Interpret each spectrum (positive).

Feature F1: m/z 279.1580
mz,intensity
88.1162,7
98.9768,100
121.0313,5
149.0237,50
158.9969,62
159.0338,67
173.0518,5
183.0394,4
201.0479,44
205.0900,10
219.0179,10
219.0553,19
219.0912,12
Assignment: Ion formula probably C16H23O4+. Possibly formed in the source. Some main peaks are unassigned, so the spectrum may be mixed. RT = 197 s

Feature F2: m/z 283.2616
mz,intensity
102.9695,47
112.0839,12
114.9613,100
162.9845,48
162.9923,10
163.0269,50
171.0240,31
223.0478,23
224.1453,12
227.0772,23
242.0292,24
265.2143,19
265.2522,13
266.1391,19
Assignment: Ion formula probably C18H35O2+. A better scan would help confirm this. Some main peaks are unassigned, so the spectrum may be mixed. RT = 202 s

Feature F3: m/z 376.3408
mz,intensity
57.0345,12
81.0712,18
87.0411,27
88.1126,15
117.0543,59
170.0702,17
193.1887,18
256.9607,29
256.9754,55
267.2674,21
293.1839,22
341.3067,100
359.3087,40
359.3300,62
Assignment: Neutral losses: H2O + NH3 to 341.3067. Small ions: 117.0543 C5H9O3+, 88.1126 C5H14N+, 81.0712 C6H9+, 57.0345 C3H5O+. No formula scored well. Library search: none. RT = 203 s

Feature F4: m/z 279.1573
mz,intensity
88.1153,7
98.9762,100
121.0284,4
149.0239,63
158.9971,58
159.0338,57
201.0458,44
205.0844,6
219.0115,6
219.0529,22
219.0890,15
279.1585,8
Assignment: Ion formula probably C16H23O4+. Possibly formed in the source. Some main peaks are unassigned, so the spectrum may be mixed. RT = 207 s

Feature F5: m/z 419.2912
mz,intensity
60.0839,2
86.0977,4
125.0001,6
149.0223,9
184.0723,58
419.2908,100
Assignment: Small ions: 86.0977 C5H12N+. Tentative formulas, best first: C21H43N2O4S+, score 0.10. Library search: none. RT = 207 s

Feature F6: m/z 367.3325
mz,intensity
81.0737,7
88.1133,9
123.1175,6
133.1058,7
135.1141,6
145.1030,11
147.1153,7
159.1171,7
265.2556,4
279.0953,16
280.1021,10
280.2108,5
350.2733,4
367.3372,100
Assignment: Ion formula probably C27H43+. RT = 228 s

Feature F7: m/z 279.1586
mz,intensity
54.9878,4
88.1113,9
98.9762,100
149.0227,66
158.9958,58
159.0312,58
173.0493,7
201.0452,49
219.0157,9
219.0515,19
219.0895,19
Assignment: Ion formula probably C16H23O4+. Possibly formed in the source. Some main peaks are unassigned, so the spectrum may be mixed. RT = 230 s

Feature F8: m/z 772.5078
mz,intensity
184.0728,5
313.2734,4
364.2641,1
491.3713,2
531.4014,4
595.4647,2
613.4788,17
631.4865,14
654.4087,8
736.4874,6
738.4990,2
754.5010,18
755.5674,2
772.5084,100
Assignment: Neutral losses: H2O to 754.5010, 2 H2O to 736.4874. No formula scored well. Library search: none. RT = 241 s

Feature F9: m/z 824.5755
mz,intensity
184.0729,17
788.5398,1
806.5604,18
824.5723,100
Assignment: C46H83NO9P+; most likely C46H82NO9P as [M+H]+. No structure assigned. Class: Glycerophospholipids. RT = 242 s.
Assigned peaks: 806.5604 C46H81NO8P+ (loss of H2O); 824.5723 C46H83NO9P+ precursor

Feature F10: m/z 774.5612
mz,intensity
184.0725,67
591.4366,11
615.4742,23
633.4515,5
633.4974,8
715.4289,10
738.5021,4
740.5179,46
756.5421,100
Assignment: Ion formula probably C42H81NO9P+. Class: Glycerophospholipids. A better scan would help confirm this. RT = 247 s.
Assigned peaks: 591.4366 C32H64O7P+; 615.4742 C35H68O6P+; 633.4515 C34H66O8P+; 740.5179 C41H75NO8P+ (loss of CH6O)

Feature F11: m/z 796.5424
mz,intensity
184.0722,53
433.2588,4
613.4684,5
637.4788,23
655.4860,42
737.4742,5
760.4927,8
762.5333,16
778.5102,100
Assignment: Ion formula probably C44H79NO9P+. RT = 247 s.
Assigned peaks: 737.4742 C41H70O9P+ (loss of C3H9N)

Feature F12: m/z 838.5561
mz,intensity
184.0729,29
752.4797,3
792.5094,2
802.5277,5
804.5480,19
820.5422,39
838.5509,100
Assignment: A weak lead: PC 38:6;O2, C46H80NO10P, [M+H]+. RT = 268 s.
Assigned peaks: 752.4797 C41H71NO9P+ (loss of C5H10O); 792.5094 C44H75NO9P+ (loss of C2H6O); 820.5422 C46H79NO9P+ (loss of H2O); 838.5509 C46H81NO10P+ precursor

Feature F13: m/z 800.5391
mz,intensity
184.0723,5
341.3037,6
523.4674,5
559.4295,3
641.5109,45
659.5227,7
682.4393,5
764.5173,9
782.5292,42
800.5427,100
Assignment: Ion formula probably C43H79NO10P+. Class: Glycerophospholipids. RT = 283 s.
Assigned peaks: 341.3037 C21H41O3+; 659.5227 C41H71O6+; 682.4393 C37H65NO8P+; 764.5173 C43H75NO8P+ (loss of 2 H2O); 782.5292 C43H77NO9P+ (loss of H2O); 800.5427 C43H79NO10P+ precursor

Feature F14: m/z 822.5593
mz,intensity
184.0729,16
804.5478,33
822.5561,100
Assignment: C46H81NO9P+; most likely C46H80NO9P as [M+H]+. No structure assigned. Class: Glycerophospholipids. A better scan would help confirm this. RT = 293 s.
Assigned peaks: 804.5478 C46H79NO8P+ (loss of H2O); 822.5561 C46H81NO9P+ precursor

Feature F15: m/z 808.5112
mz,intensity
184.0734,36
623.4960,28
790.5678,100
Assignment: Composition C44H75NO10P+; not identified further. RT = 296 s

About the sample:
Organism: Mus musculus
Health: control
Genotype: db/m
Enos background: +/+
Material: kidney
Dataset: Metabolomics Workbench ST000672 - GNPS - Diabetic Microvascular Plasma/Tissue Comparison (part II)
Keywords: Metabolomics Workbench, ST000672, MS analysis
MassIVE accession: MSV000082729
